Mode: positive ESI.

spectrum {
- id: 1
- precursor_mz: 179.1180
[58.0653,8] C3H8N+;[59.0491,7] C3H7O+;[73.0285,37];[114.9647,7];
[115.0389,6];[119.0491,11] C8H7O+;[119.0854,7] C9H11+;[120.0523,15];
[120.0805,16] C8H10N+;[122.0962,23] C8H12N+;[124.0755,13] C7H10NO+;[128.9511,19];
[133.1009,9];[136.0750,7] C8H10NO+;[137.0958,7] C9H13O+;[140.9511,8];
[146.9614,17];[150.0915,123] C9H12NO+;[155.9743,38];[161.0957,10];
[161.1322,7];[179.1175,999] C10H15N2O+ (precursor)
}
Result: Tentative composition C10H15N2O+. Estimated probability 0.64. It comes off at 1.6 min.

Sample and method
Organism listed for the study: Cyanobacteria
MS platform: Q Exactive
Study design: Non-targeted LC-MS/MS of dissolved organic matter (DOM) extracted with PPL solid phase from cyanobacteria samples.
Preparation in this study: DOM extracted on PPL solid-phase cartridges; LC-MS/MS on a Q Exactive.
Extract: PPL solid phase extraction
Material: dissolved organic matter PPL extract
Study: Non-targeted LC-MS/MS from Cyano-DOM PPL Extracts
